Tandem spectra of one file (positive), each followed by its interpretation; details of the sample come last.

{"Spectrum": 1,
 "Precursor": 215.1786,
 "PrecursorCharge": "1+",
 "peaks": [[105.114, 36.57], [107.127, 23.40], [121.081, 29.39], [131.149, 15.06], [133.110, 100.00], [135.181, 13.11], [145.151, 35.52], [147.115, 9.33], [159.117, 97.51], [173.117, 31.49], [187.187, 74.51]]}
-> Losses from the precursor: C4H8 to 159.117. Low-mass fragments fit 159.117 C12H15+. Formula: undetermined. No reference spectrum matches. RT = 28.5 min

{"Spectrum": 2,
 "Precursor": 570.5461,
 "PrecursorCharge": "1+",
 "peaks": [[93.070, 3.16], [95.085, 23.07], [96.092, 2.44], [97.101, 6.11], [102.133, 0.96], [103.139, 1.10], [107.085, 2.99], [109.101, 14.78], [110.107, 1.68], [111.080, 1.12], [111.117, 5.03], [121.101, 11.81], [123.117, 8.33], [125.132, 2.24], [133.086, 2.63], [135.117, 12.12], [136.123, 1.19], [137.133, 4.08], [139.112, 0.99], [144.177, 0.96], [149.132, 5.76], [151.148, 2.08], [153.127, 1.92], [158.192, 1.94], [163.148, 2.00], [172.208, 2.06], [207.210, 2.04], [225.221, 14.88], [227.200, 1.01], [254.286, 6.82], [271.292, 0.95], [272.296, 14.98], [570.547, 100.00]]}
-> Low-mass fragments fit 163.148 C12H19+, 153.127 C10H17O+, 151.148 C11H19+, 149.132 C11H17+, 137.133 C10H17+, 135.117 C10H15+, 133.086 C6H13O3+, 125.132 C9H17+, 123.117 C9H15+, 121.101 C9H13+, 111.117 C8H15+, 109.101 C8H13+, 107.085 C8H11+, 97.101 C7H13+, 95.085 C7H11+, 93.070 C7H9+. Formula: undetermined. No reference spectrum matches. RT = 16.5 min

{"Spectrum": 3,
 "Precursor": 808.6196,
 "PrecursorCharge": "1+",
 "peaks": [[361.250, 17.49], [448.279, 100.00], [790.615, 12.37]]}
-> Ion formula probably C47H87NO7P+. RT = 24.0 min

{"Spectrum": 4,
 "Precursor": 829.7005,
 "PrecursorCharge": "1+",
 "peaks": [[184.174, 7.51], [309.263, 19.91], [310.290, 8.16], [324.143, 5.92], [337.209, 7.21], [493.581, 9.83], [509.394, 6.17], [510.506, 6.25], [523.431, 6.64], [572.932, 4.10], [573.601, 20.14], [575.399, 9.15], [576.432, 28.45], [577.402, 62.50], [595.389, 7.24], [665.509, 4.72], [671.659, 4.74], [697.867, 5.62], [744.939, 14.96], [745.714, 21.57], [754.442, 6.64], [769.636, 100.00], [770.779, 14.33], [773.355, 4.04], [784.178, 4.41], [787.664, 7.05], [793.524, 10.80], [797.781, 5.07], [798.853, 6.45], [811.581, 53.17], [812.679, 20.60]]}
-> Ion formula probably C51H93N2O6+. Another ion of the same compound would help confirm this. RT = 25.5 min

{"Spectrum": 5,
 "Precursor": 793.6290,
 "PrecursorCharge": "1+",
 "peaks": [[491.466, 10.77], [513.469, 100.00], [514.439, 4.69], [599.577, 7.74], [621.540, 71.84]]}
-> Ion formula C49H86NaO6+; adduct and structure open. This scan alone may not settle the call. RT = 25.5 min

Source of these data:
Source: Homo sapiens
Mass spectrometer: LTQ Velos ETD
Material: blood plasma
Clinical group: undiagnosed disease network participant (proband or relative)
Method: LC-MS/MS lipidomics positive mode
Study: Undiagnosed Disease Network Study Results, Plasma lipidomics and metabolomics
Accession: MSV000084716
